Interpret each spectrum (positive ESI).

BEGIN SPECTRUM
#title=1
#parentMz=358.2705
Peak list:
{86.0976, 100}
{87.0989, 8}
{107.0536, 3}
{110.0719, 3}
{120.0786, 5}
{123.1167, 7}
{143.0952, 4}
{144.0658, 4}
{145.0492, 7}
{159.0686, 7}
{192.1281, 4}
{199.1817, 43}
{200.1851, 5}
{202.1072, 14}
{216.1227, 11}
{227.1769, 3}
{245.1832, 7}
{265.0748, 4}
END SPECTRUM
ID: Tentatively Leu-Leu-Ile, CCC(C)C(NC(=O)C(CC(C)C)NC(=O)C(N)CC(C)C)C(=O)O or a related isomer (C18H35N3O4, [M+H]+). Observed at 209 s.
Peak assignments: 86.0976 C5H12N+; 123.1167 C9H15+; 145.0492 C6H9O4+; 199.1817 C11H23N2O+; 202.1072 C9H16NO4+

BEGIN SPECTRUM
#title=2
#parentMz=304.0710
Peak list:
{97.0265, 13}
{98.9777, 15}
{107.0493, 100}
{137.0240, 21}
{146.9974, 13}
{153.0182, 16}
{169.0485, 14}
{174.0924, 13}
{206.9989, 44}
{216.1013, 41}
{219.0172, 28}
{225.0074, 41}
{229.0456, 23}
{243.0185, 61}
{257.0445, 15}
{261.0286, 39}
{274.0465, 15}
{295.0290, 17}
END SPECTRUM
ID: Reads as calcium adduct ion (CaC10H18NO7+). Observed at 207 s.

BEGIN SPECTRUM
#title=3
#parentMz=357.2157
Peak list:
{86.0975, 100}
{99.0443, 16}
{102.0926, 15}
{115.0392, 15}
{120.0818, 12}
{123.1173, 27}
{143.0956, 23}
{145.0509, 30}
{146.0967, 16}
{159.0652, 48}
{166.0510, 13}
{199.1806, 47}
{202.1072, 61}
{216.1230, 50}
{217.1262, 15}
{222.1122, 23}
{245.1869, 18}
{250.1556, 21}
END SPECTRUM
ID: Small ions: 146.0967 C10H12N+, 123.1173 C9H15+, 120.0818 C8H10N+, 115.0392 C5H7O3+, 99.0443 C5H7O2+. Observed at 208 s.

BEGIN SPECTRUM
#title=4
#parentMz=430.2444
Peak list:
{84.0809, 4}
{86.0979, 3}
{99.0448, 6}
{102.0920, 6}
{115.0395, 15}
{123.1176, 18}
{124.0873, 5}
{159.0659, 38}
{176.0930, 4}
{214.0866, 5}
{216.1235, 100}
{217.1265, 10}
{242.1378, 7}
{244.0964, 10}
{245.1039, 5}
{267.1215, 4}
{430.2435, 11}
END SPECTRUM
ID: Likely COC(=O)CCC(=O)OCCN1C(C)(C)CC(OC(=O)CCC(=O)OC)CC1(C)C (C21H35NO8, [M+H]+). Class: Carboxylic acids and derivatives. Observed at 204 s.
Candidates for C21H35NO8 [M+H]+, with the chance of each: 77% COC(=O)CCC(=O)OCCN1C(C)(C)CC(OC(=O)CCC(=O)OC)CC1(C)C; 23% something else
Peak assignments: 84.0809 C5H10N+ tetrahydropyridinium (piperidine type); 99.0448 C5H7O2+; 102.0920 C5H12NO+; 115.0395 C5H7O3+ from *C(=O)CCC(=O)OC; 123.1176 C9H15+; 159.0659 C7H11O4+ from *CCOC(=O)CCC(=O)OC; 214.0866 C13H12NO2+; 216.1235 C10H18NO4+; 430.2435 precursor

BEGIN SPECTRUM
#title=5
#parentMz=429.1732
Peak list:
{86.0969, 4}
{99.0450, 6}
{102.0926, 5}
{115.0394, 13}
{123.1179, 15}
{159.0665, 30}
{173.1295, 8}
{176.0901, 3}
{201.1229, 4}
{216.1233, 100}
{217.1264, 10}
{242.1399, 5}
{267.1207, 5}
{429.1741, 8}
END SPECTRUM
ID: Ion formula C18H30NaO10+; adduct and structure open. This scan alone may not settle the call. Some main peaks are unassigned, so the spectrum may be mixed. Observed at 203 s.

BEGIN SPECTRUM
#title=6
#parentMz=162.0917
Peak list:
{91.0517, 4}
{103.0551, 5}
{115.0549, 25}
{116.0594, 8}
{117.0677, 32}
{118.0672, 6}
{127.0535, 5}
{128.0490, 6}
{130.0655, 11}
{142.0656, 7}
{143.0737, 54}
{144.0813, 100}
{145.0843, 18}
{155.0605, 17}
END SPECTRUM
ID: Likely Indole-3-ethanol, OCCc1c[nH]c2ccccc12 (C10H11NO, [M+H]+). Observed at 206 s.
Candidates for C10H11NO [M+H]+, with the chance of each: 77% Indole-3-ethanol, OCCc1c[nH]c2ccccc12; 23% something else
Peak assignments: 103.0551 C8H7+; 115.0549 C9H7+; 128.0490 C9H6N+; 130.0655 C9H8N+ indolylmethyl (quinolinium); 143.0737 C10H9N+•; 144.0813 C10H10N+

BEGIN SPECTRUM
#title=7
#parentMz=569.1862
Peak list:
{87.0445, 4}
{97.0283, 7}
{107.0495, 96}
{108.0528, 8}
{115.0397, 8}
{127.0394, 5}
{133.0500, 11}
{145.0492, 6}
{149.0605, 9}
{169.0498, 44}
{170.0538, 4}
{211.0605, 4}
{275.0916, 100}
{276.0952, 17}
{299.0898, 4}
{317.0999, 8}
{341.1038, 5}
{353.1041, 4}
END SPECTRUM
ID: Ion C26H33O14+, likely [M+H]+ of C26H32O14; structure open. Class: Flavonoids. Observed at 209 s.
Candidates for C26H32O14 [M+H]+, with the chance of each: 30% O=C(CCc1ccc(O)cc1)c1c(O)cc(O)cc1OC1OC(COC2OCC(O)C(O)C2O)C(O)C(O)C1O; 4% Phloretin xylosyl-galactoside, O=C(CCc1ccc(O)cc1)c1c(O)cc(O)cc1OC1OC(CO)C(O)C(O)C1OC1OC(CO)C(O)C1O; 66% something else
Peak assignments: 97.0283 C5H5O2+; 107.0495 C7H7O+; 115.0397 C5H7O3+; 127.0394 C6H7O3+; 133.0500 C5H9O4+; 145.0492 C6H9O4+; 149.0605 C9H9O2+; 169.0498 C8H9O4+; 275.0916 C15H15O5+; 341.1038 C19H17O6+

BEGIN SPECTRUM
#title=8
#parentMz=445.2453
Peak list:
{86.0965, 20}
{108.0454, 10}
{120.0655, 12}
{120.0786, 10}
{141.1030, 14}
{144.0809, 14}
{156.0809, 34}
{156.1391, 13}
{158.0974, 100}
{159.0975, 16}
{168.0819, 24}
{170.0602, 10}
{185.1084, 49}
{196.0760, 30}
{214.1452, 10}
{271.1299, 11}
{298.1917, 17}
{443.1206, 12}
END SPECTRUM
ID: Ion C23H33N4O5+, likely [M+H]+ of C23H32N4O5; structure open. Observed at 203 s.
Candidates for C23H32N4O5 [M+H]+, with the chance of each: 11% CC(C)CC(NC(=O)C1Cc2c([nH]c3ccccc23)C(C)N1)C(=O)NC(C(=O)O)C(C)O (in silico); 89% something else
Peak assignments: 86.0965 C5H12N+; 108.0454 C6H6NO+; 120.0655 C4H10NO3+; 141.1030 C7H13N2O+; 144.0809 C10H10N+; 156.0809 C11H10N+; 156.1391 C9H18NO+; 158.0974 C11H12N+; 168.0819 C12H10N+; 170.0602 C11H8NO+; 185.1084 C12H13N2+; 196.0760 C13H10NO+; 214.1452 C11H20NO3+; 271.1299 C12H19N2O5+; 298.1917 C18H24N3O+

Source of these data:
Species: Malus domestica
MS platform: maXis
Material: apple cider
Strain: Ribston Pippin
Repository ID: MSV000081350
